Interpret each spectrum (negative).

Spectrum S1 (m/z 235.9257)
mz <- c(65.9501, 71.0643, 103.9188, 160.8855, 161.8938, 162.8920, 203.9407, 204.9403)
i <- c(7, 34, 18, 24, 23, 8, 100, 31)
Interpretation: Likely inorganic or metal-containing ion. Confidence 0.80. The spectrum may be mixed. Eluted at 33.6 min. Energy setting: 21.5.

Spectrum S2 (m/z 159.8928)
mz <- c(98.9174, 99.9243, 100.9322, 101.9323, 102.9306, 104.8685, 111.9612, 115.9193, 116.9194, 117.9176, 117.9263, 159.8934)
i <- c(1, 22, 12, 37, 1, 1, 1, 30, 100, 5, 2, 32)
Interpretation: Likely inorganic or metal-containing ion. Confidence 0.80. The spectrum may be mixed. Eluted at 33.6 min. Energy setting: 21.5.

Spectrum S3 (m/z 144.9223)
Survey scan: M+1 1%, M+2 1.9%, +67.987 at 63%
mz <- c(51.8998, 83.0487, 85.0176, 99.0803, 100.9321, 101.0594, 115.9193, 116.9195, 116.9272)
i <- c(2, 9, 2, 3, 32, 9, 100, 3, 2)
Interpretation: Likely inorganic or metal-containing ion. Confidence 0.80. Eluted at 33.6 min. Energy setting: 21.5.

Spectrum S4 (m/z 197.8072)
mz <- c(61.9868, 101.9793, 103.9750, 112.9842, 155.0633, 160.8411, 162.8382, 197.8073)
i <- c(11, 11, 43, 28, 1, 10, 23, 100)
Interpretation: Likely inorganic or metal-containing ion. Confidence 0.80. The spectrum may be mixed. Eluted at 33.6 min. Energy setting: 21.5.

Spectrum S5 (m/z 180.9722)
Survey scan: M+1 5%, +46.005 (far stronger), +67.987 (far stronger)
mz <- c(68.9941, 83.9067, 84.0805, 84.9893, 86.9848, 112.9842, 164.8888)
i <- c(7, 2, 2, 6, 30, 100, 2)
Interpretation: Likely inorganic or metal-containing ion. Confidence 0.80. Eluted at 33.6 min. Energy setting: 21.5.

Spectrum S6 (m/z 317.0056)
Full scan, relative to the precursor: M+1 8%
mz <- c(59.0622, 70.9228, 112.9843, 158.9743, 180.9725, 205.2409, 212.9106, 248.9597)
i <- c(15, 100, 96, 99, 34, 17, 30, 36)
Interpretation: Likely inorganic or metal-containing ion. Confidence 0.80. Eluted at 33.6 min. Energy setting: 21.5.

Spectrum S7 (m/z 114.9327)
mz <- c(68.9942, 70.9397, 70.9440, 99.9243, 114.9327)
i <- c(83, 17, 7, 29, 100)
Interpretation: Likely inorganic or metal-containing ion. A better scan would help confirm this. Confidence 0.78. The spectrum may be mixed. Eluted at 33.6 min. Energy setting: 21.5.

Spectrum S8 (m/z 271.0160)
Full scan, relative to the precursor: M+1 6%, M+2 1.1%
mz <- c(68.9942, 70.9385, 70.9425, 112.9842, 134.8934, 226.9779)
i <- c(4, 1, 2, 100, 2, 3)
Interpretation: Likely inorganic or metal-containing ion. Confidence 0.80. Eluted at 33.6 min. Energy setting: 21.5.

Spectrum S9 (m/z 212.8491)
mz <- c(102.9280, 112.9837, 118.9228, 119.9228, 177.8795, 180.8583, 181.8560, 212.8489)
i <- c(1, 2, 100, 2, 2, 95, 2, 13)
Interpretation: Likely inorganic or metal-containing ion. Confidence 0.80. The spectrum may be mixed. Eluted at 33.6 min. Energy setting: 21.5.

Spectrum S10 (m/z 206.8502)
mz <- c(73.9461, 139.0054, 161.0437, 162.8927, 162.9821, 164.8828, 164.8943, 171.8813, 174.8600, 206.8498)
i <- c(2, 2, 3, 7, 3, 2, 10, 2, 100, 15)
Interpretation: Likely inorganic or metal-containing ion. Confidence 0.80. Eluted at 33.6 min. Energy setting: 21.5.

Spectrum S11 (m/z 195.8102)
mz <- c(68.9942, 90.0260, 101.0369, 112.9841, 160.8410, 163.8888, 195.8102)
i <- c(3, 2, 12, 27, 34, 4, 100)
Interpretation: Likely inorganic or metal-containing ion. Confidence 0.80. Eluted at 33.6 min. Energy setting: 21.5.

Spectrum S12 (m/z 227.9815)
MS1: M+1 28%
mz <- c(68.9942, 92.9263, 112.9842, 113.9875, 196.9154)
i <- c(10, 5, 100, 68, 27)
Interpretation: Likely inorganic or metal-containing ion. Confidence 0.80. Eluted at 33.6 min. Energy setting: 21.5.

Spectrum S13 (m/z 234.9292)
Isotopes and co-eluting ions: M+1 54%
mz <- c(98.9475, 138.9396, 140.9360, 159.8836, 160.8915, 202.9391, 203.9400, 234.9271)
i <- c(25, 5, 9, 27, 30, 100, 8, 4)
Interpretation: Likely inorganic or metal-containing ion. Confidence 0.80. Eluted at 33.6 min. Energy setting: 21.5.

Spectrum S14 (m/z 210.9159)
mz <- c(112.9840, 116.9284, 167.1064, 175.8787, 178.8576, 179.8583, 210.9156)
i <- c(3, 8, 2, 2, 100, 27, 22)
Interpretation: Likely inorganic or metal-containing ion. Confidence 0.80. The spectrum may be mixed. Eluted at 33.6 min. Energy setting: 21.5.

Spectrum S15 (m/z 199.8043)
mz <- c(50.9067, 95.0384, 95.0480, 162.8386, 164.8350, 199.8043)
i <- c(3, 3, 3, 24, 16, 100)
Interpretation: Likely inorganic or metal-containing ion. Confidence 0.65. Eluted at 33.6 min. Energy setting: 21.5.

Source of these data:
Organism or sample type: Solanum lycopersicum
Mass spectrometer: Thermo Q Exactive Plus Orbitrap
Study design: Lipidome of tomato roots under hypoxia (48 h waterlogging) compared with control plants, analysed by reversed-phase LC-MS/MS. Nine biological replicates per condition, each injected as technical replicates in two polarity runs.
This injection: strain: Moneymaker; treatment: control (no waterlogging); method: C30 reversed phase, negative mode; extract: isopropanol/chloroform/methanol lipid extraction; material: roots
Dataset: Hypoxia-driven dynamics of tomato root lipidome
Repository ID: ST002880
